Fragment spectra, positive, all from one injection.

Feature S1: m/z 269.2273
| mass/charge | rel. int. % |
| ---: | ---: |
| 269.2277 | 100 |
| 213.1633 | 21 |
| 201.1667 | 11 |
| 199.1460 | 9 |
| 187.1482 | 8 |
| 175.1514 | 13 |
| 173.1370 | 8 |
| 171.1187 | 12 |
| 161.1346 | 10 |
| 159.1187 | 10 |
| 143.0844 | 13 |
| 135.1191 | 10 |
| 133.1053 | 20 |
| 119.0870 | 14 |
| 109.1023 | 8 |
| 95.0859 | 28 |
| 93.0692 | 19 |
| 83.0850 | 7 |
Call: Tentative composition C20H29+. Retention time: 9.4 min.

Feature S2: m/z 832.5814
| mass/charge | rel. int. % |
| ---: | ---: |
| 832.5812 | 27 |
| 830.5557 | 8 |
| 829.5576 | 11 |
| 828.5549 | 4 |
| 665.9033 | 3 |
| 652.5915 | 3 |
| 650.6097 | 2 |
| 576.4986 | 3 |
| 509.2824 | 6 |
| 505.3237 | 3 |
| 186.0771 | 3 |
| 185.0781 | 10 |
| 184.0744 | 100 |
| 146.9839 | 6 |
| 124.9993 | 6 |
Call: Likely the lipid PC 40:7 (C48H82NO8P, [M+H]+). A better scan would help confirm this. Retention time: 9.2 min.
Fragment ions: 146.9839 C4H4O4P+; 184.0744 C5H15NO4P+; 832.5812 precursor

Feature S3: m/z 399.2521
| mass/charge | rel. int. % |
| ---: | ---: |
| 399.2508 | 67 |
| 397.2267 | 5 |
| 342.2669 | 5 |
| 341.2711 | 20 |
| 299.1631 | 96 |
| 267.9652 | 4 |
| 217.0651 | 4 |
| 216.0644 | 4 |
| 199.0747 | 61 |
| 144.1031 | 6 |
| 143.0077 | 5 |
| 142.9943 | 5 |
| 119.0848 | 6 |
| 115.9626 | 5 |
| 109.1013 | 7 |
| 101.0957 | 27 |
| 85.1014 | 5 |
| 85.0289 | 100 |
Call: Likely Tri(butoxyethyl)phosphate, CCCCOCCOP(=O)(OCCOCCCC)OCCOCCCC (C18H39O7P, [M+H]+). Likely class: Organic phosphoric acids and derivatives. Retention time: 7.7 min.
Fragment ions: 85.0289 C4H5O2+; 85.1014 C6H13+; 101.0957 C6H13O+; 109.1013 C8H13+; 199.0747 C6H16O5P+; 299.1631 C12H28O6P+ (C6H12O lost); 399.2508 precursor
Ranked candidates for C18H39O7P [M+H]+: 89% Tri(butoxyethyl)phosphate, CCCCOCCOP(=O)(OCCOCCCC)OCCOCCCC; 11% other

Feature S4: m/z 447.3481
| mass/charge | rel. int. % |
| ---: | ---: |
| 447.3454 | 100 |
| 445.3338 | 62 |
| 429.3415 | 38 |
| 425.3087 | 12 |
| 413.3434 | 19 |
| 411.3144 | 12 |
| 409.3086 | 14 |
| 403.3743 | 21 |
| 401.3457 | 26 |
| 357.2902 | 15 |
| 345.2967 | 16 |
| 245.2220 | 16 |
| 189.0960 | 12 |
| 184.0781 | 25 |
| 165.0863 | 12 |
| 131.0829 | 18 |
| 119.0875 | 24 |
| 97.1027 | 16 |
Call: No confident formula. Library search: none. Retention time: 9.9 min.

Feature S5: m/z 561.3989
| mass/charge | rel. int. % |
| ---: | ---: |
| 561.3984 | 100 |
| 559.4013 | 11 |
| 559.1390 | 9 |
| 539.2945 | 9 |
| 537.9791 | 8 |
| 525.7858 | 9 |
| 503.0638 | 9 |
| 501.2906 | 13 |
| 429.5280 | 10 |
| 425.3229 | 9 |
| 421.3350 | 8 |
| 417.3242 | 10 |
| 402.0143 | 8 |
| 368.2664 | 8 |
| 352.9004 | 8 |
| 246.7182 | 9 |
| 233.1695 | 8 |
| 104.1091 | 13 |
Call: Tentative composition C28H58NaO9+. Another ion of the same compound would help confirm this. Retention time: 8.5 min.

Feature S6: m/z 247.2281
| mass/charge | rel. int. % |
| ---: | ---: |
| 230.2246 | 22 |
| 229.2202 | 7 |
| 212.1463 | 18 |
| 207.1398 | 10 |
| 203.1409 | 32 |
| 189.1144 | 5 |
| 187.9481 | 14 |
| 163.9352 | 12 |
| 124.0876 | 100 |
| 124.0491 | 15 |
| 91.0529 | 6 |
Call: Tentative composition C14H31O3+. Another ion of the same compound would help confirm this. Retention time: 9.0 min.

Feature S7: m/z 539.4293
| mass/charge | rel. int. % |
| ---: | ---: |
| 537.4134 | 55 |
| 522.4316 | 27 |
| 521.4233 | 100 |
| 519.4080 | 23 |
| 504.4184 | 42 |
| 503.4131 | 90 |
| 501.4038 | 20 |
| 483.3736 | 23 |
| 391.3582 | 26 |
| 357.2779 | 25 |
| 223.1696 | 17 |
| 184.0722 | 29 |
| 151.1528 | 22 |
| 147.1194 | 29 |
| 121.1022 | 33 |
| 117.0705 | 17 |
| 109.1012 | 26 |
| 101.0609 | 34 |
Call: Tentative composition C32H59O6+. A better scan would help confirm this. Retention time: 10.0 min.

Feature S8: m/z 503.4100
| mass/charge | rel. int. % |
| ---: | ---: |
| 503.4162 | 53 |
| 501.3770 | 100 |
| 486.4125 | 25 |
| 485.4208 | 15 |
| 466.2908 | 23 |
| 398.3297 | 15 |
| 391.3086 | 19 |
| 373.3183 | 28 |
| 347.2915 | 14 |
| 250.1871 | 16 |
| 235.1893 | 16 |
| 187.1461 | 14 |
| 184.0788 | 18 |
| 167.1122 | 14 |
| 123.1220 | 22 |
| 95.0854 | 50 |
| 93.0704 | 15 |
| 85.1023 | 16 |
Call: Fragments with one fitting formula: 95.0854 C7H11+, 93.0704 C7H9+, 85.1023 C6H13+. No confident formula. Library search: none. Retention time: 9.6 min.

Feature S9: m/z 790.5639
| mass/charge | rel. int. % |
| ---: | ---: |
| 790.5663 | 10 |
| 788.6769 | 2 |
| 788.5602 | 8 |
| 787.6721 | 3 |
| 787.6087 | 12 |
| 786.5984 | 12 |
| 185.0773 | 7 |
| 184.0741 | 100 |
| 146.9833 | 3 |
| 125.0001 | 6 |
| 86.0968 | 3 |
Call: The ion is C42H81NO10P+. A better scan would help confirm this. Retention time: 10.3 min.
Fragment ions: 125.0001 C2H6O4P+; 184.0741 C5H15NO4P+; 790.5663 precursor

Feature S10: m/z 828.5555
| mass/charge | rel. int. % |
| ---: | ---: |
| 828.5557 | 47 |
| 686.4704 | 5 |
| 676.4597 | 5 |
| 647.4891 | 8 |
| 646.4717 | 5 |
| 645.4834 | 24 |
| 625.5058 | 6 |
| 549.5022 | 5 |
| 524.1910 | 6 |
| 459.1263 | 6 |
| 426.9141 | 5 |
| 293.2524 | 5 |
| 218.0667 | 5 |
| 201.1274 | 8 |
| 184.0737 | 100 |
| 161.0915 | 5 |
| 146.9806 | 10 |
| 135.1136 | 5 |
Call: C48H79NO8P+; most likely C48H78NO8P as [M+H]+. No structure assigned. Likely class: Glycerophospholipids. Retention time: 8.7 min.
Fragment ions: 184.0737 C5H15NO4P+; 201.1274 C14H17O+; 828.5557 precursor

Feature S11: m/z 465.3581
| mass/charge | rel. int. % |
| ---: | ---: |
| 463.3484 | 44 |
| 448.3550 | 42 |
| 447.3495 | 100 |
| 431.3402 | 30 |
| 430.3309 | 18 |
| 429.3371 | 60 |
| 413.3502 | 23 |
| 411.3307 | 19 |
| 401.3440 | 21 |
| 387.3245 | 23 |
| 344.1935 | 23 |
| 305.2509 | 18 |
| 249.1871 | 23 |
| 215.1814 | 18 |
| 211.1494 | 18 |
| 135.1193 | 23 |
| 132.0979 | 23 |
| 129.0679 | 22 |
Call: The ion is C28H49O5+. Retention time: 9.0 min.

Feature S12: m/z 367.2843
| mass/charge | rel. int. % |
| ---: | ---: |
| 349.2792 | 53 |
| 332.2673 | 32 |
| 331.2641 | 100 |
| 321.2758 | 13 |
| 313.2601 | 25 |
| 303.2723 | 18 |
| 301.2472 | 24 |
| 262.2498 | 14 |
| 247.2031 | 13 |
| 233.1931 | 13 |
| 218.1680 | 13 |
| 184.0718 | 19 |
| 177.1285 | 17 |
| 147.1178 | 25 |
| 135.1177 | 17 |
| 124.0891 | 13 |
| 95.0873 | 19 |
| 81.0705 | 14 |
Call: The ion is C22H39O4+. Retention time: 8.4 min.

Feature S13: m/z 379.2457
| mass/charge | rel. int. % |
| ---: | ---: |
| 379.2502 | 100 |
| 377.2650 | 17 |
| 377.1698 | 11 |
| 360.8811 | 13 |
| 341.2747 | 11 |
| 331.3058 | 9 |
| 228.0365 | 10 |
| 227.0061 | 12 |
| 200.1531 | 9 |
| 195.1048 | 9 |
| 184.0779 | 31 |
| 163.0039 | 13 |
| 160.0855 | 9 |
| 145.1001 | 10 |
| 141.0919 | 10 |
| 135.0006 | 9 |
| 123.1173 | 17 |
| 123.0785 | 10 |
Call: Fragments with one fitting formula: 141.0919 C8H13O2+, 123.1173 C9H15+. No confident formula. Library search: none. Retention time: 8.0 min.

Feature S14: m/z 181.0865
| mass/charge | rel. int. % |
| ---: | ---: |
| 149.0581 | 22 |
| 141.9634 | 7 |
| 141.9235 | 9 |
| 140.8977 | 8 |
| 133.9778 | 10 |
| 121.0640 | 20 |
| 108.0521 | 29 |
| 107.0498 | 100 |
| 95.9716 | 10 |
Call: Tentative composition C10H13O3+. A better scan would help confirm this. Retention time: 8.2 min.
Fragment ions: 107.0498 C7H7O+ (C3H6O2 lost)

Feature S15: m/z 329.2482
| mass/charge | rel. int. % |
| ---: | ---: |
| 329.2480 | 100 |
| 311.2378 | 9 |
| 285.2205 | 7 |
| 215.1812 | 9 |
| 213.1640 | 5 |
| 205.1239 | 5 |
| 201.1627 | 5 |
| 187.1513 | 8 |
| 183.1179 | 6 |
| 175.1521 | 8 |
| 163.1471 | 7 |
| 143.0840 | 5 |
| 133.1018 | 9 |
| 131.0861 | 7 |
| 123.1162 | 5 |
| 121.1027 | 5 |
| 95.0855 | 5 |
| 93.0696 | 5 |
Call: The ion is C22H33O2+. Retention time: 9.4 min.

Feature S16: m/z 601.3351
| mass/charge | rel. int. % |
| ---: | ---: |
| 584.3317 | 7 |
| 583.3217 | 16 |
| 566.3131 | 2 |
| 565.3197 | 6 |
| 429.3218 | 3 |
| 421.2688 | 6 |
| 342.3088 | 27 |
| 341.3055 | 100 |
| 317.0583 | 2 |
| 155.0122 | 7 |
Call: Likely the lipid LPI 18:0 (C27H53O12P, [M+H]+). A better scan would help confirm this. Retention time: 8.1 min.
Fragment ions: 341.3055 C21H41O3+; 565.3197 C27H50O10P+ (2 H2O lost)

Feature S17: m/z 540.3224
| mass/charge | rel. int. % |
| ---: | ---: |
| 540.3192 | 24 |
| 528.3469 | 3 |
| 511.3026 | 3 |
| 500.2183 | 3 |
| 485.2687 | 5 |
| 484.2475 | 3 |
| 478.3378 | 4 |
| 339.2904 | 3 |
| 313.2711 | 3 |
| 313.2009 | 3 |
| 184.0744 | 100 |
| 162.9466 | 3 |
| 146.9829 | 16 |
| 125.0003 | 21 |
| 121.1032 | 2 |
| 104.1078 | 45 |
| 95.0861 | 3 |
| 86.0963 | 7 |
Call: Fragments with one fitting formula: 104.1078 C5H14NO+, 86.0963 C5H12N+. Commonly read as 104.1078 (choline), though other structures fit. No confident formula. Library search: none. Retention time: 7.3 min.

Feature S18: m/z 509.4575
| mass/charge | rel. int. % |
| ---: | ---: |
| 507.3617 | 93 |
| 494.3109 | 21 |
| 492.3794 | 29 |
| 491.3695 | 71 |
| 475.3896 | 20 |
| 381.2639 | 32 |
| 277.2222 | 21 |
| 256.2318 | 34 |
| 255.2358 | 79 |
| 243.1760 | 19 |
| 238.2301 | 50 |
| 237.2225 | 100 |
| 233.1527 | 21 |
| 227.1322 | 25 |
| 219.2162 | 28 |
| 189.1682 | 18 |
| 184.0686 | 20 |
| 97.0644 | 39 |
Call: Tentative composition C32H61O4+. Retention time: 9.3 min.

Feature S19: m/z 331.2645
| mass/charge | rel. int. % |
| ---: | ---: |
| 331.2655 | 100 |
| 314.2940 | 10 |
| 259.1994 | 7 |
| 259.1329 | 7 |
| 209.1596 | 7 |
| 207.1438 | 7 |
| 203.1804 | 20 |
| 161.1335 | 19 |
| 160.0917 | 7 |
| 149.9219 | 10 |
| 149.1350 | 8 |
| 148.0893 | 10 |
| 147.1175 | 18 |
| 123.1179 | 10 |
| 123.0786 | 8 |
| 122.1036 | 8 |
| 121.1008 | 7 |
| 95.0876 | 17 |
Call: The ion is C22H35O2+. Retention time: 9.7 min.

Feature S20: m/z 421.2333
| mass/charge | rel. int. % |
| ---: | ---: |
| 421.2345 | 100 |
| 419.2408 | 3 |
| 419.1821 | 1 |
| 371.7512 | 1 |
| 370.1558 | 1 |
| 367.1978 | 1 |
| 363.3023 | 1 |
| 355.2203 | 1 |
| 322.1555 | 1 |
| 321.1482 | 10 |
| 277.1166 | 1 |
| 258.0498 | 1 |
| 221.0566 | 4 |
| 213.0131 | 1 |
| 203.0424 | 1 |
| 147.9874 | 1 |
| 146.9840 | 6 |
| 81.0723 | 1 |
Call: Tentatively Tri(butoxyethyl)phosphate, CCCCOCCOP(=O)(OCCOCCCC)OCCOCCCC (C18H39O7P, [M+Na]+). Retention time: 7.7 min.

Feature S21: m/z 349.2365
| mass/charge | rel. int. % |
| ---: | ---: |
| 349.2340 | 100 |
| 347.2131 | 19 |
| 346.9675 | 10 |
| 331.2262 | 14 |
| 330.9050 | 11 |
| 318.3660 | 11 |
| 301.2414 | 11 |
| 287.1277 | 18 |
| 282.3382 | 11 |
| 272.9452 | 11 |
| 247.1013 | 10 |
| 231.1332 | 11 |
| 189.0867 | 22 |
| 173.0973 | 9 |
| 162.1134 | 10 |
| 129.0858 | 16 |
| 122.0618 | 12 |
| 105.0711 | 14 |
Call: Neutral losses: H2O to 331.2262. Fragments with one fitting formula: 105.0711 C8H9+. No confident formula. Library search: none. Retention time: 7.2 min.

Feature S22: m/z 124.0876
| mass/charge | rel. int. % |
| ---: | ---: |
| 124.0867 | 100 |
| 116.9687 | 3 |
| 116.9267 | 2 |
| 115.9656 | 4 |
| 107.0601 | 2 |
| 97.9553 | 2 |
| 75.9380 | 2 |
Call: Tentative composition C6H10N3+. A better scan would help confirm this. Retention time: 10.6 min.

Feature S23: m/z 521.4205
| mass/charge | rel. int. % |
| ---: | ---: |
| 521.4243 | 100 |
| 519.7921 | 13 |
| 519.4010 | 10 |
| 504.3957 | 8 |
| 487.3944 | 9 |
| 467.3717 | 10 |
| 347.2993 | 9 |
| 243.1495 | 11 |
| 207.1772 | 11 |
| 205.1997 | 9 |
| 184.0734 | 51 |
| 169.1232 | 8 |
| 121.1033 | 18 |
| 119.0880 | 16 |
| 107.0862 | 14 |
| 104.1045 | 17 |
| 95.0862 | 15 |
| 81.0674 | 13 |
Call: Neutral losses: NH3 to 504.3957. Fragments with one fitting formula: 107.0862 C8H11+, 95.0862 C7H11+. No confident formula. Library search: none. Retention time: 8.8 min.

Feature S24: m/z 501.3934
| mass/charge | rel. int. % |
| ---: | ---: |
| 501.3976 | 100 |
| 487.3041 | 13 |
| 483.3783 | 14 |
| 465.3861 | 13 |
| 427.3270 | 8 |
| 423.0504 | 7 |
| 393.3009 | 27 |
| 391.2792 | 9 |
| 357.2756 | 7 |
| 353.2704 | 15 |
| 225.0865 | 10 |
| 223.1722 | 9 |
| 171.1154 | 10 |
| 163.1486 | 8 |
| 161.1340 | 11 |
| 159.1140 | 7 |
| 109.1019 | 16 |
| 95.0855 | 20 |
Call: Tentative composition C32H53O4+. Retention time: 9.2 min.

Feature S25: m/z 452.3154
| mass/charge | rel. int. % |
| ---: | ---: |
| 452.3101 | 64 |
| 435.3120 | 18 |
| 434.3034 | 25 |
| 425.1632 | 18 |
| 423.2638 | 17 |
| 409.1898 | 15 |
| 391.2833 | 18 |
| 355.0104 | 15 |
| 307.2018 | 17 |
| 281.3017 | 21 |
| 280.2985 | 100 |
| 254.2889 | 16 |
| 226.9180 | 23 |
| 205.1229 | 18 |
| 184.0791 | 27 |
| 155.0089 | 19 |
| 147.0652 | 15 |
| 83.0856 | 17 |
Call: Fragments with one fitting formula: 83.0856 C6H11+. No confident formula. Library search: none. Retention time: 7.9 min.

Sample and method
Source: Homo sapiens
Acquired on: maXis 4G
Preparation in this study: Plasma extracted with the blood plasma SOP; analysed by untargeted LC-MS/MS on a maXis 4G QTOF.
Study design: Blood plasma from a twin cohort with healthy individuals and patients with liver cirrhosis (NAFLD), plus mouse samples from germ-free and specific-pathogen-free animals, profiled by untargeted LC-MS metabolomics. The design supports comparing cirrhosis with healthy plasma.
Material: blood plasma
Clinical group: healthy
Project: Nobel twin study blood plasma
Keywords: blood, serum, twins, NAFLD, Cirrhosis
MassIVE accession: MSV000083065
